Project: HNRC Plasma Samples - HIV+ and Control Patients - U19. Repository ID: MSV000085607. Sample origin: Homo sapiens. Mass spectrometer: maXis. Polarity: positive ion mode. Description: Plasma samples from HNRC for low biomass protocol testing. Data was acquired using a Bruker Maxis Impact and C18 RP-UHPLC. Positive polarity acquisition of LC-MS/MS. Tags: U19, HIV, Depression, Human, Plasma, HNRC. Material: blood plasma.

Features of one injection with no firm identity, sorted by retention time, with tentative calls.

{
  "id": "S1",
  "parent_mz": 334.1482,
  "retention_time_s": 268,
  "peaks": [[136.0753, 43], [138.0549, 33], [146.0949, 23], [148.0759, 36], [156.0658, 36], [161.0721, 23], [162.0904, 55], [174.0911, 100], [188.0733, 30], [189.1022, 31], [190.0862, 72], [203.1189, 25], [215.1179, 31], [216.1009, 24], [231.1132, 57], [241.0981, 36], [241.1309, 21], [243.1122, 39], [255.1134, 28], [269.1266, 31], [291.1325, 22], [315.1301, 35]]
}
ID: Fragments with one fitting formula: 156.0658 C7H10NO3+, 138.0549 C7H8NO2+.

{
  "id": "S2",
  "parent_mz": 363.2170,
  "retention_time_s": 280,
  "peaks": [[97.0650, 25, "C6H9O+"], [107.0852, 18, "C8H11+"], [119.0861, 16, "C9H11+"], [121.0646, 100, "C8H9O+"], [123.0806, 20, "C8H11O+"], [143.0857, 31, "C11H11+"], [145.1006, 33, "C11H13+"], [147.1178, 32, "C11H15+"], [157.1023, 18, "C12H13+"], [159.1168, 31, "C12H15+"], [163.1114, 26, "C11H15O+"], [173.0989, 16], [185.1326, 24, "C14H17+"], [187.1103, 17], [241.1578, 27], [267.1720, 23], [268.1814, 18], [269.1901, 22, "C19H25O+ loss of C2H6O4"], [297.1834, 20], [309.1849, 25, "C21H25O2+ loss of 3 H2O"], [327.1938, 17], [363.2160, 21, "C21H31O5+ precursor"]]
}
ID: [M+H]+ of C21H30O5, probably Hydrocortisone, CC12CCC(=O)C=C1CCC1C2C(O)CC2(C)C1CCC2(O)C(=O)CO.
Chance of each structure for C21H30O5 [M+H]+: Hydrocortisone, CC12CCC(=O)C=C1CCC1C2C(O)CC2(C)C1CCC2(O)C(=O)CO 73% | CC12CCC(=O)C=C1CCC1(O)C2CCC2(C)C1CCC2(O)C(=O)CO 4% | other 23%

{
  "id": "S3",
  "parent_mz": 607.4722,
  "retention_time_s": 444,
  "peaks": [[93.0695, 23, "C7H9+"], [95.0860, 19, "C7H11+"], [105.0696, 29, "C8H9+"], [131.0843, 21], [133.1014, 25, "C10H13+"], [135.1159, 23], [143.0849, 20, "C11H11+"], [145.1016, 23, "C11H13+"], [175.1476, 22, "C13H19+"], [187.1478, 20, "C14H19+"], [189.1645, 19, "C14H21+"], [263.2014, 21, "C17H27O2+"], [265.2162, 19, "C17H29O2+"], [303.2304, 56], [317.2102, 31], [317.2471, 21, "C21H33O2+"], [327.2296, 18], [341.2472, 23, "C23H33O2+"], [369.2782, 26, "C25H37O2+"], [591.4777, 20], [605.4525, 20], [607.4715, 100, "C40H63O4+ precursor"]]
}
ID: Ion formula probably C40H63O4+.

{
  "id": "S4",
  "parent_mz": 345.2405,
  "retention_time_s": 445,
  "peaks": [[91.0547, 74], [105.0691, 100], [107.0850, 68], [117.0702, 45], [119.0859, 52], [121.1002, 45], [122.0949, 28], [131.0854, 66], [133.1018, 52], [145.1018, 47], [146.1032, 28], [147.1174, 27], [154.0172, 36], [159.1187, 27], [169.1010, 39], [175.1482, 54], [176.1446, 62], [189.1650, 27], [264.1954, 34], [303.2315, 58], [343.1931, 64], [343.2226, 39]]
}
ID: Fragments with one fitting formula: 169.1010 C13H13+, 147.1174 C11H15+, 145.1018 C11H13+, 133.1018 C10H13+, 131.0854 C10H11+, 119.0859 C9H11+, 117.0702 C9H9+, 91.0547 C7H7+. Commonly read as 91.0547 (benzyl or tropylium), though other structures fit.

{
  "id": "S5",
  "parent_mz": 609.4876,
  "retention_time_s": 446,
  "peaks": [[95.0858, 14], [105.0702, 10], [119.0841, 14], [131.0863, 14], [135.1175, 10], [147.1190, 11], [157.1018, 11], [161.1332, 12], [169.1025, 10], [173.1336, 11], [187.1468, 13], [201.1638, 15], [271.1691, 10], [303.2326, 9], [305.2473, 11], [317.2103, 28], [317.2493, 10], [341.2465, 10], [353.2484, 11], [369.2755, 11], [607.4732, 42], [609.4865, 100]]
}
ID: Ion formula probably C40H65O4+.

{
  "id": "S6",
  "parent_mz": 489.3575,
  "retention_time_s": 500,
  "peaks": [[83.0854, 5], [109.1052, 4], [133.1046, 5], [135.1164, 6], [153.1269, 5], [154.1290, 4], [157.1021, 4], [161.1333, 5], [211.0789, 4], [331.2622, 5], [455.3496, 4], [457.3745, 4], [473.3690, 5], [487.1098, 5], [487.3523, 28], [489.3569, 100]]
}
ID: Ion formula probably C30H49O5+.

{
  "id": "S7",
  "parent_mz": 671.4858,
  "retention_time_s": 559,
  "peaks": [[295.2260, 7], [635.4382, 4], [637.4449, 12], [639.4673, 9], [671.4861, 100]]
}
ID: Ion formula probably C39H68NaO7+.

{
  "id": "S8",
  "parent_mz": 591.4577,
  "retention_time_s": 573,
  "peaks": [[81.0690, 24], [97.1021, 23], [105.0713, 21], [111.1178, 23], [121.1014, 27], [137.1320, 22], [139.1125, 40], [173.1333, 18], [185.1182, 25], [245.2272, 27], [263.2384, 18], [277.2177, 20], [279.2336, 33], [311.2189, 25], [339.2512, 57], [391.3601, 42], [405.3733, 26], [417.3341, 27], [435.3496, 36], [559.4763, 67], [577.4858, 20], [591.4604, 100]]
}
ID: Fragments with one fitting formula: 173.1333 C13H17+, 121.1014 C9H13+.
